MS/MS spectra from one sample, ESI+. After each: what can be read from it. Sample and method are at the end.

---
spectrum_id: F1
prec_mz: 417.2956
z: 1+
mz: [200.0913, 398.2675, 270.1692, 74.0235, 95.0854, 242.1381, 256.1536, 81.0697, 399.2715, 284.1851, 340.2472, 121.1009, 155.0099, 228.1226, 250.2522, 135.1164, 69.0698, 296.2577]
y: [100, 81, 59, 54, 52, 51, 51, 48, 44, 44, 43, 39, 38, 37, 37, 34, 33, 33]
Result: Ion formula probably C21H41N2O6+. This ion alone may not settle the call. It comes off at 6.8 min.
Annotated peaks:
- 69.0698: C5H9+
- 74.0235: C2H4NO2+
- 81.0697: C6H9+
- 95.0854: C7H11+
- 135.1164: C10H15+
- 200.0913: C9H14NO4+
- 228.1226: C11H18NO4+ (loss of C10H23NO2)
- 242.1381: C12H20NO4+ (loss of C9H21NO2)
- 250.2522: C17H32N+ (loss of C4H9NO6)
- 256.1536: C13H22NO4+ (loss of C8H19NO2)
- 270.1692: C14H24NO4+ (loss of C7H17NO2)
- 284.1851: C15H26NO4+ (loss of C6H15NO2)
- 296.2577: C18H34NO2+ (loss of C3H7NO4)
- 340.2472: C19H34NO4+ (loss of C2H7NO2)

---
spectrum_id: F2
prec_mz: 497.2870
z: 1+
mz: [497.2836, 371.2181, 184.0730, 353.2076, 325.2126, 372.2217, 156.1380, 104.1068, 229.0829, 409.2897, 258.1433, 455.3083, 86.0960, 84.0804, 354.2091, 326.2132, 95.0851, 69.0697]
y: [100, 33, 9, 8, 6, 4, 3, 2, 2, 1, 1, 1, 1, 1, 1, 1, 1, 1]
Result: Likely formula C28H42O6 ([M+Na]+, ion C28H42NaO6+). A better scan would help confirm this. It comes off at 6.8 min.
Annotated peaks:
- 184.0730: C9H12O4+•
- 229.0829: C12H14NaO3+
- 325.2126: C20H30NaO2+ (loss of C8H12O4)
- 353.2076: C21H30NaO3+ (loss of C7H12O3)
- 371.2181: C21H32NaO4+ (loss of C7H10O2)
- 497.2836: C28H42NaO6+ precursor

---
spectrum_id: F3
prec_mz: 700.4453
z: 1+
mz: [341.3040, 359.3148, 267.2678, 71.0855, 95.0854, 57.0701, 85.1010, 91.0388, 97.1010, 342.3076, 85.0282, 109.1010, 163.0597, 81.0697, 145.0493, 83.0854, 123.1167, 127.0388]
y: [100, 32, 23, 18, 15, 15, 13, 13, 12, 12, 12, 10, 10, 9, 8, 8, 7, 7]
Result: Ion formula probably C33H66NO14+. It comes off at 7.0 min.
Annotated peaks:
- 57.0701: C4H9+
- 71.0855: C5H11+
- 81.0697: C6H9+
- 83.0854: C6H11+
- 85.0282: C4H5O2+
- 85.1010: C6H13+
- 91.0388: C3H7O3+
- 95.0854: C7H11+
- 97.1010: C7H13+
- 109.1010: C8H13+
- 123.1167: C9H15+
- 127.0388: C6H7O3+
- 145.0493: C6H9O4+
- 163.0597: C6H11O5+
- 267.2678: C18H35O+
- 341.3040: C21H41O3+
- 359.3148: C21H43O4+

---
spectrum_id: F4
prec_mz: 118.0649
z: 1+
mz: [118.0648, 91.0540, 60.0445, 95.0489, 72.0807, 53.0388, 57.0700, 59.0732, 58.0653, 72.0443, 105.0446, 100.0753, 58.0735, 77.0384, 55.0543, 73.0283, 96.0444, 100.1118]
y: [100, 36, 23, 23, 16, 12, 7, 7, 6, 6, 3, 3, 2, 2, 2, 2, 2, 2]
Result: Ion formula probably C8H8N+. It comes off at 6.8 min.

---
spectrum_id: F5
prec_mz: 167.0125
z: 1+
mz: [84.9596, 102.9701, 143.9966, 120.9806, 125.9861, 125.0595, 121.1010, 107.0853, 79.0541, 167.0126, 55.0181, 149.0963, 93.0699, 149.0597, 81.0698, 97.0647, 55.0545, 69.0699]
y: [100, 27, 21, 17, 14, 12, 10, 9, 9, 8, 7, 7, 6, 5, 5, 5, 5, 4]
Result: Reads as inorganic or metal-containing ion. It comes off at 6.8 min.

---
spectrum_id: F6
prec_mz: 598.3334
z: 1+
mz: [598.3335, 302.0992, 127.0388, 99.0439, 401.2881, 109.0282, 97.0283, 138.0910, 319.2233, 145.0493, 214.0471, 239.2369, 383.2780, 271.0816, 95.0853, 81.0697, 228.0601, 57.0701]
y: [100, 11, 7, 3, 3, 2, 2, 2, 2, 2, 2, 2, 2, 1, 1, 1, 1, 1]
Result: Ion formula probably C32H49NNaO8+. It comes off at 6.7 min.
Annotated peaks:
- 57.0701: C4H9+
- 81.0697: C6H9+
- 95.0853: C7H11+
- 97.0283: C5H5O2+
- 99.0439: C5H7O2+
- 109.0282: C6H5O2+
- 127.0388: C6H7O3+
- 138.0910: C8H12NO+
- 145.0493: C6H9O4+
- 214.0471: C10H9NNaO3+
- 239.2369: C16H31O+
- 271.0816: C12H15O7+
- 302.0992: C14H17NNaO5+
- 319.2233: C18H32NaO3+
- 383.2780: C22H39O5+
- 401.2881: C22H41O6+ (loss of C10H8NNaO2)
- 598.3335: C32H49NNaO8+ precursor

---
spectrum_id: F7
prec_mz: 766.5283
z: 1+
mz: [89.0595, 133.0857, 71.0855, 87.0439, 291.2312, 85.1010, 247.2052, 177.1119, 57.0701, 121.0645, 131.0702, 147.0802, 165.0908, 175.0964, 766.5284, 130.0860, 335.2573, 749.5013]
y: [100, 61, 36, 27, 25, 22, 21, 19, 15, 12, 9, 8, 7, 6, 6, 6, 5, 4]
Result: Tentatively CCCCCCCCCc1ccc(OCCOCCOCCOCCOCCOCCOCCOCCOCCOCCOCCOCCO)cc1 or a related isomer (C39H72O13, [M+NH4]+). It comes off at 7.0 min.
Ranked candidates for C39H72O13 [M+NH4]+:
- CCCCCCCCCc1ccc(OCCOCCOCCOCCOCCOCCOCCOCCOCCOCCOCCOCCO)cc1 (33%)
- CCCCCCC(C)(C)c1ccc(OCCOCCOCCOCCOCCOCCOCCOCCOCCOCCOCCOCCO)cc1 (4%)
- none of these (63%)
Annotated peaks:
- 57.0701: C4H9+
- 71.0855: C5H11+
- 85.1010: C6H13+
- 87.0439: C4H7O2+
- 89.0595: C4H9O2+
- 121.0645: C8H9O+
- 131.0702: C6H11O3+
- 133.0857: C6H13O3+
- 147.0802: C10H11O+
- 165.0908: C10H13O2+
- 175.0964: C8H15O4+
- 177.1119: C8H17O4+
- 247.2052: C17H27O+
- 291.2312: C19H31O2+
- 335.2573: C21H35O3+
- 749.5013: C39H73O13+ (loss of NH3)
- 766.5284: C39H76NO13+ precursor

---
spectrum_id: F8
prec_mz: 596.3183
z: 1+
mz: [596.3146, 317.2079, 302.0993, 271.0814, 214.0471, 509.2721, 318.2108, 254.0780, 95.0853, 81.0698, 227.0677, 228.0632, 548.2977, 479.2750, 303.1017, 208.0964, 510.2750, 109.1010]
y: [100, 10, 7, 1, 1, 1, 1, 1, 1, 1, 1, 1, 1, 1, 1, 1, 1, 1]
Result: Ion formula probably C32H47NNaO8+. It comes off at 7.0 min.
Annotated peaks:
- 81.0698: C6H9+
- 95.0853: C7H11+
- 109.1010: C8H13+
- 208.0964: C11H14NO3+
- 214.0471: C10H9NNaO3+
- 227.0677: C12H12NaO3+
- 228.0632: C11H11NNaO3+
- 254.0780: C13H13NNaO3+
- 271.0814: C12H15O7+
- 302.0993: C14H17NNaO5+
- 317.2079: C18H30NaO3+
- 479.2750: C28H40NaO5+ (loss of C4H7NO3)
- 548.2977: C31H43NNaO6+ (loss of CH4O2)
- 596.3146: C32H47NNaO8+ precursor

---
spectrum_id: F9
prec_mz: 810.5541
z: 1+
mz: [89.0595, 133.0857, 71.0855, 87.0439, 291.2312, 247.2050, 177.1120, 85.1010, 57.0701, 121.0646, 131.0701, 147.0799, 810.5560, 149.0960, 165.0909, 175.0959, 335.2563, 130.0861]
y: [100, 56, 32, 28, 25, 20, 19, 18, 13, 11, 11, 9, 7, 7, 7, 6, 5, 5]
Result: Tentatively CCCCCCCCCc1ccc(OCCOCCOCCOCCOCCOCCOCCOCCOCCOCCOCCOCCOCCO)cc1 or a related isomer (C41H76O14, [M+NH4]+). It comes off at 7.0 min.
Ranked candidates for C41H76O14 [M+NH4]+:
- CCCCCCCCCc1ccc(OCCOCCOCCOCCOCCOCCOCCOCCOCCOCCOCCOCCOCCO)cc1 (23%)
- CCCCCCC(C)(C)c1ccc(OCCOCCOCCOCCOCCOCCOCCOCCOCCOCCOCCOCCOCCO)cc1 (5%)
- CCC(C)CCC(CC)c1ccc(OCCOCCOCCOCCOCCOCCOCCOCCOCCOCCOCCOCCOCCO)cc1 (5%)
- CCCCCC(C)(CC)c1ccc(OCCOCCOCCOCCOCCOCCOCCOCCOCCOCCOCCOCCOCCO)cc1 (3%)
- none of these (64%)
Annotated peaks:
- 57.0701: C4H9+
- 71.0855: C5H11+
- 85.1010: C6H13+
- 87.0439: C4H7O2+
- 89.0595: C4H9O2+
- 121.0646: C8H9O+
- 131.0701: C6H11O3+
- 133.0857: C6H13O3+
- 147.0799: C10H11O+
- 149.0960: C10H13O+
- 165.0909: C10H13O2+
- 175.0959: C8H15O4+
- 177.1120: C8H17O4+
- 247.2050: C17H27O+
- 291.2312: C19H31O2+
- 335.2563: C21H35O3+
- 810.5560: C41H80NO14+ precursor

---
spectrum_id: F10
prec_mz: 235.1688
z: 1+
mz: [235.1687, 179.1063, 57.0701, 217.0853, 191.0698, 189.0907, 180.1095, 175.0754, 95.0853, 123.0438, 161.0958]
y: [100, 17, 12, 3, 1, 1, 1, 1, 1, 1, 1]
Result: Likely 3,5-Ditert-butyl-4-hydroxybenzaldehyde, CC(C)(C)c1cc(C=O)cc(C(C)(C)C)c1O (C15H22O2, [M+H]+). It comes off at 6.8 min.
Ranked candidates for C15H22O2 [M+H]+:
- 3,5-Ditert-butyl-4-hydroxybenzaldehyde, CC(C)(C)c1cc(C=O)cc(C(C)(C)C)c1O (87%)
- 3,5-Di-tert-butylsalicylaldehyde, CC(C)(C)c1cc(C=O)c(O)c(C(C)(C)C)c1 (6%)
- none of these (7%)
Annotated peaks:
- 57.0701: C4H9+ (*C(C)(C)C)
- 179.1063: C11H15O2+ (*c1cc(C=O)cc(C(C)(C)C)c1O)
- 235.1687: C15H23O2+ precursor

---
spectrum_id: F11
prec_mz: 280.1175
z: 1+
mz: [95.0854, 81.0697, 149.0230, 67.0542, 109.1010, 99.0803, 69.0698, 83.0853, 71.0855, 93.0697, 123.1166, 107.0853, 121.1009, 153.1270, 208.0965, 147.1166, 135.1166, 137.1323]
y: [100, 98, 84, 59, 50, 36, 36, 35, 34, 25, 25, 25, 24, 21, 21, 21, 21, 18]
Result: Ion formula probably C14H18NO5+. It comes off at 7.1 min.
Ranked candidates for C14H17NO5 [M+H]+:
- C=C1C(O)C2(C(=O)N1OC)C(=CCC)C=CC(=O)C2O (20%)
- none of these (80%)
Annotated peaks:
- 67.0542: C5H7+
- 69.0698: C5H9+
- 71.0855: C5H11+
- 81.0697: C6H9+ (loss of C8H9NO5)
- 83.0853: C6H11+ (loss of C8H7NO5)
- 93.0697: C7H9+ (loss of C7H9NO5)
- 95.0854: C7H11+ (loss of C7H7NO5)
- 99.0803: C6H11O+ (loss of C8H7NO4)
- 107.0853: C8H11+ (loss of C6H7NO5)
- 109.1010: C8H13+ (loss of C6H5NO5)
- 123.1166: C9H15+ (loss of C5H3NO5)
- 135.1166: C10H15+ (loss of C4H3NO5)
- 147.1166: C11H15+ (loss of C3H3NO5)
- 149.0230: C8H5O3+ (loss of C6H13NO2)
- 208.0965: C11H14NO3+ (loss of C3H4O2)

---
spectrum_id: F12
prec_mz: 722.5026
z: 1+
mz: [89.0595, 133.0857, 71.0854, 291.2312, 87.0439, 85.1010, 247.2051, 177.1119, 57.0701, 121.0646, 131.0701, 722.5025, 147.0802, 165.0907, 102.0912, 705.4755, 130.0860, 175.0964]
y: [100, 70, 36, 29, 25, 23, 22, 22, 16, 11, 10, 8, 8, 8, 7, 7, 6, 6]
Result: Tentatively CCCCCCCCCc1ccc(OCCOCCOCCOCCOCCOCCOCCOCCOCCOCCOCCO)cc1 or a related isomer (C37H68O12, [M+NH4]+). Class: Phenol ethers. It comes off at 7.0 min.
Ranked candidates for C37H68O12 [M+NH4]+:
- CCCCCCCCCc1ccc(OCCOCCOCCOCCOCCOCCOCCOCCOCCOCCOCCO)cc1 (37%)
- CCCCCCC(C)(C)c1ccc(OCCOCCOCCOCCOCCOCCOCCOCCOCCOCCOCCO)cc1 (11%)
- CCC(C)CCC(CC)c1ccc(OCCOCCOCCOCCOCCOCCOCCOCCOCCOCCOCCO)cc1 (6%)
- none of these (46%)
Annotated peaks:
- 57.0701: C4H9+
- 71.0854: C5H11+
- 85.1010: C6H13+
- 87.0439: C4H7O2+
- 89.0595: C4H9O2+
- 121.0646: C8H9O+
- 131.0701: C6H11O3+
- 133.0857: C6H13O3+
- 147.0802: C10H11O+
- 165.0907: C10H13O2+
- 175.0964: C8H15O4+
- 177.1119: C8H17O4+
- 247.2051: C17H27O+
- 291.2312: C19H31O2+
- 705.4755: C37H69O12+ (loss of NH3)
- 722.5025: C37H72NO12+ precursor

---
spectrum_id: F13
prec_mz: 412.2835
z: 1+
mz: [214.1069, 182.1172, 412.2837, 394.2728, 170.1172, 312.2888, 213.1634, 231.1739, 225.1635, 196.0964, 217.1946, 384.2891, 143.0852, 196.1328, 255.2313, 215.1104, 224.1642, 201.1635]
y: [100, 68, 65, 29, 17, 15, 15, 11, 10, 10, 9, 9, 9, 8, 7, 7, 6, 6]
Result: Ion formula C26H38NO3+; adduct and structure open. Class: Prenol lipids. It comes off at 6.7 min.
Annotated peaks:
- 143.0852: C11H11+
- 170.1172: C9H16NO2+
- 182.1172: C10H16NO2+
- 196.0964: C10H14NO3+
- 196.1328: C11H18NO2+
- 201.1635: C15H21+
- 213.1634: C16H21+ (loss of C10H17NO3)
- 217.1946: C16H25+ (loss of C10H13NO3)
- 224.1642: C13H22NO2+ (loss of C13H16O)
- 225.1635: C17H21+ (loss of C9H17NO3)
- 231.1739: C16H23O+ (loss of C10H15NO2)
- 255.2313: C16H31O2+ (loss of C10H7NO)
- 384.2891: C25H38NO2+ (loss of CO)
- 394.2728: C26H36NO2+ (loss of H2O)
- 412.2837: C26H38NO3+ precursor

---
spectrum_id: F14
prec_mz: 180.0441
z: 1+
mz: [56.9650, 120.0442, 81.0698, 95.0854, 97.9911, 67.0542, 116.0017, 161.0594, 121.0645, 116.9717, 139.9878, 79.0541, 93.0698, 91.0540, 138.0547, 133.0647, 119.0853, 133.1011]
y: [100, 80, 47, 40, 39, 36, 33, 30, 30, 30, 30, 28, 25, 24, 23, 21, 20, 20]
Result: Small ions: 67.0542 C5H7+. It comes off at 6.7 min.

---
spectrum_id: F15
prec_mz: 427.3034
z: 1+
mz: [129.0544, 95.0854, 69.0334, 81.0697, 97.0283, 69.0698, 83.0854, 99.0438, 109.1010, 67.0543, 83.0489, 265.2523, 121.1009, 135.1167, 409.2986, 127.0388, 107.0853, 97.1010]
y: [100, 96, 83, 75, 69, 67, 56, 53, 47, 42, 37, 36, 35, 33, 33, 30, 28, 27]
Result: Likely formula C24H42O6 ([M+H]+, ion C24H43O6+). Class: Fatty Acyls. It comes off at 6.8 min.
Ranked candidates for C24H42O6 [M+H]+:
- CCCCCC=CCC=CCCCCCCCC(=O)OCC(O)C1OCC(O)C1O (19%)
- CCCCCC=CCC=CCCCCCCCC(=O)OC(CO)C1OCC(O)C1O (4%)
- CCCCCCC(O)CC=CCCCCCCCC(=O)OC1COC2C(O)COC12 (4%)
- none of these (73%)
Annotated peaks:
- 67.0543: C5H7+
- 69.0334: C4H5O+
- 69.0698: C5H9+
- 81.0697: C6H9+
- 83.0489: C5H7O+
- 83.0854: C6H11+
- 95.0854: C7H11+
- 97.0283: C5H5O2+
- 97.1010: C7H13+
- 99.0438: C5H7O2+
- 107.0853: C8H11+
- 109.1010: C8H13+
- 127.0388: C6H7O3+
- 129.0544: C6H9O3+
- 135.1167: C10H15+
- 265.2523: C18H33O+ (loss of C6H10O5)

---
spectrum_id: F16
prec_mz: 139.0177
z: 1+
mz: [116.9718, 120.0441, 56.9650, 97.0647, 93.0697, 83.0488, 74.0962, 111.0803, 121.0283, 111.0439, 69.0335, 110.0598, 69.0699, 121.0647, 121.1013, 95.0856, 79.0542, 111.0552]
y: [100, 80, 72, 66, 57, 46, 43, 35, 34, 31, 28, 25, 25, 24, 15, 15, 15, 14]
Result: Unassigned. It comes off at 7.0 min.

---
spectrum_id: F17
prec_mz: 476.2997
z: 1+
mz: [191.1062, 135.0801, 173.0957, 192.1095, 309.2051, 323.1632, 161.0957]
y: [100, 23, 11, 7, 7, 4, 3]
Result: Likely CCCCOCCOCC(O)COc1ccc(C(C)(C)c2ccc(OCC3CO3)cc2)cc1 (C27H38O6, [M+NH4]+). Class: Benzene and substituted derivatives. It comes off at 6.7 min.
Ranked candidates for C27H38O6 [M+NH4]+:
- CCCCOCCOCC(O)COc1ccc(C(C)(C)c2ccc(OCC3CO3)cc2)cc1 (78%)
- none of these (22%)
Annotated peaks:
- 135.0801: C9H11O+
- 173.0957: C12H13O+
- 191.1062: C12H15O2+ (*C(C)(C)c1ccc(OCC2CO2)cc1)
- 309.2051: C18H29O4+ (*C(C)(C)c1ccc(OCC(O)COCCOCCCC)cc1)

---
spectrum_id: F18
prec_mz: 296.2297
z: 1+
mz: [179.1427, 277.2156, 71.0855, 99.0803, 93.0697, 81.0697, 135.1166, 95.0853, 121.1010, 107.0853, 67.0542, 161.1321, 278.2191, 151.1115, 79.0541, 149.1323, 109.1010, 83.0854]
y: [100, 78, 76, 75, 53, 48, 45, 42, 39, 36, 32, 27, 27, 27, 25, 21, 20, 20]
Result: Tentatively the lipid FA 18:3;O (C18H30O3, [M+H]+). The selected precursor is its M+1 isotope peak. It comes off at 6.7 min.

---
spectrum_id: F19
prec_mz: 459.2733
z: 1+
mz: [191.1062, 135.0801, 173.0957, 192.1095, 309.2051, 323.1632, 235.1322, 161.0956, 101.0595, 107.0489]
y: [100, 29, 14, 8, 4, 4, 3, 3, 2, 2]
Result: Likely CCCCOCCOCC(O)COc1ccc(C(C)(C)c2ccc(OCC3CO3)cc2)cc1 (C27H38O6, [M+H]+). Class: Benzene and substituted derivatives. It comes off at 6.7 min.
Ranked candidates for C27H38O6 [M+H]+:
- CCCCOCCOCC(O)COc1ccc(C(C)(C)c2ccc(OCC3CO3)cc2)cc1 (71%)
- none of these (29%)
Annotated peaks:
- 135.0801: C9H11O+
- 173.0957: C12H13O+
- 191.1062: C12H15O2+ (*C(C)(C)c1ccc(OCC2CO2)cc1)
- 309.2051: C18H29O4+ (*C(C)(C)c1ccc(OCC(O)COCCOCCCC)cc1)

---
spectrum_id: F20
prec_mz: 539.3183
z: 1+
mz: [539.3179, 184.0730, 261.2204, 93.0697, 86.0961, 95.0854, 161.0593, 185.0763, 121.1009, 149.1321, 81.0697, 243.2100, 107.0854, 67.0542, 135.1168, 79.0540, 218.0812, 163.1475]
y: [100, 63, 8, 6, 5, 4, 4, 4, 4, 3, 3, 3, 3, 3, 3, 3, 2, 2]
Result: Small ions: 149.1321 C11H17+, 107.0854 C8H11+, 95.0854 C7H11+, 93.0697 C7H9+, 86.0961 C5H12N+, 81.0697 C6H9+, 67.0542 C5H7+. It comes off at 6.7 min.

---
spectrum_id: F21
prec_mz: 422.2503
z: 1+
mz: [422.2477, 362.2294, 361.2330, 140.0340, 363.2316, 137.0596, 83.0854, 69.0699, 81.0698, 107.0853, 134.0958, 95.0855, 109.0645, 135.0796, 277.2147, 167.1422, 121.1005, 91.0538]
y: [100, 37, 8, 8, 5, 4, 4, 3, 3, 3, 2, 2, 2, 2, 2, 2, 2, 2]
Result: Losses from the precursor: C2H4O2 to 362.2294. Small ions: 140.0340 C6H6NO3+, 137.0596 C8H9O2+, 134.0958 C9H12N+, 109.0645 C7H9O+, 107.0853 C8H11+, 95.0855 C7H11+, 83.0854 C6H11+, 81.0698 C6H9+, 69.0699 C5H9+. It comes off at 6.9 min.

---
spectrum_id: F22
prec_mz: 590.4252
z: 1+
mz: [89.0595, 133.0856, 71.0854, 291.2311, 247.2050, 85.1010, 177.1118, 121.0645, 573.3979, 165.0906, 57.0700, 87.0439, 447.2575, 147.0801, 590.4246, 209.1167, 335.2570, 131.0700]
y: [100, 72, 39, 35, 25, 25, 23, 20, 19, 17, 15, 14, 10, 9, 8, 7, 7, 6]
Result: Tentatively CCCCCCCCCc1ccc(OCCOCCOCCOCCOCCOCCOCCOCCO)cc1 or a related isomer (C31H56O9, [M+NH4]+). Class: Phenol ethers. It comes off at 7.1 min.
Ranked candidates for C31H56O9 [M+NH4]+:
- CCCCCCCCCc1ccc(OCCOCCOCCOCCOCCOCCOCCOCCO)cc1 (30%)
- CCCCCCC(C)(C)c1ccc(OCCOCCOCCOCCOCCOCCOCCOCCO)cc1 (20%)
- none of these (50%)
Annotated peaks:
- 57.0700: C4H9+
- 71.0854: C5H11+
- 85.1010: C6H13+
- 87.0439: C4H7O2+
- 121.0645: C8H9O+
- 131.0700: C6H11O3+
- 147.0801: C10H11O+
- 165.0906: C10H13O2+
- 209.1167: C12H17O3+
- 247.2050: C17H27O+
- 291.2311: C19H31O2+
- 447.2575: C22H39O9+ (loss of C9H21N)
- 573.3979: C31H57O9+ (loss of NH3)
- 590.4246: C31H60NO9+ precursor

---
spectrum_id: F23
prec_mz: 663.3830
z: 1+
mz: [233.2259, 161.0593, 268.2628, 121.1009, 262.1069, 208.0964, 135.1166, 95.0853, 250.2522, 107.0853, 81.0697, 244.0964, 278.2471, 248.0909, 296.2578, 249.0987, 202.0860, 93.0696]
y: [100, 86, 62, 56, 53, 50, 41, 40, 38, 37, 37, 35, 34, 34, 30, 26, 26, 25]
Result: Small ions: 135.1166 C10H15+, 107.0853 C8H11+, 95.0853 C7H11+, 93.0696 C7H9+, 81.0697 C6H9+. Candidate ion formulas, none certain: C35H55N2O10+, score 0.32. It comes off at 6.8 min.

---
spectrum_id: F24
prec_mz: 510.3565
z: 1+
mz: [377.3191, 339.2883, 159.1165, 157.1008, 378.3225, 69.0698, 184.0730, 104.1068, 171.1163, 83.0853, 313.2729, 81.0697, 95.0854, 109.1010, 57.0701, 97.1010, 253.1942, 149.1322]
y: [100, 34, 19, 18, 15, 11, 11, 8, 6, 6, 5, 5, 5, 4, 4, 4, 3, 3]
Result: Ion formula probably C32H48NO4+. A better scan would help confirm this. It comes off at 6.7 min.
Annotated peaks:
- 69.0698: C5H9+
- 81.0697: C6H9+
- 83.0853: C6H11+
- 95.0854: C7H11+
- 104.1068: C5H14NO+
- 109.1010: C8H13+
- 157.1008: C12H13+
- 159.1165: C12H15+
- 171.1163: C13H15+
- 184.0730: C9H12O4+•
- 313.2729: C19H37O3+ (loss of C13H11NO)
- 339.2883: C21H39O3+ (loss of C11H9NO)
- 377.3191: C28H41+ (loss of C4H7NO4)

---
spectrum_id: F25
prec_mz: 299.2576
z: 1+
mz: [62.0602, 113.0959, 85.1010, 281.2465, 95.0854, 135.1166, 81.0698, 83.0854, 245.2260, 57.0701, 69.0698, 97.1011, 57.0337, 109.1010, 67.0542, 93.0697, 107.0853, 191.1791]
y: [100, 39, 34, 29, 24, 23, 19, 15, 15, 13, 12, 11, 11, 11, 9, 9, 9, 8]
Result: Likely formula C18H34O3 ([M+H]+, ion C18H35O3+). It comes off at 6.9 min.
Annotated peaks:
- 57.0337: C3H5O+
- 57.0701: C4H9+
- 67.0542: C5H7+
- 69.0698: C5H9+
- 81.0698: C6H9+
- 83.0854: C6H11+
- 85.1010: C6H13+
- 93.0697: C7H9+
- 95.0854: C7H11+
- 97.1011: C7H13+
- 107.0853: C8H11+ (loss of C10H24O3)
- 109.1010: C8H13+ (loss of C10H22O3)
- 113.0959: C7H13O+ (loss of C11H22O2)
- 135.1166: C10H15+ (loss of C8H20O3)
- 245.2260: C18H29+ (loss of 3 H2O)
- 281.2465: C18H33O2+ (loss of H2O)

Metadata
Organism: Alternaria
Acquired on: Q Exactive
Study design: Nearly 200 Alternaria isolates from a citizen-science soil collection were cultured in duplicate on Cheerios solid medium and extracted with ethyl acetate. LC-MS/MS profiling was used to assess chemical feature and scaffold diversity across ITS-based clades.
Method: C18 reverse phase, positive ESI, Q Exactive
Extract: ethyl acetate
Material: fungal culture extract
Time: 3 weeks
Study: Chemical and Genetic Fungal Diversity
MassIVE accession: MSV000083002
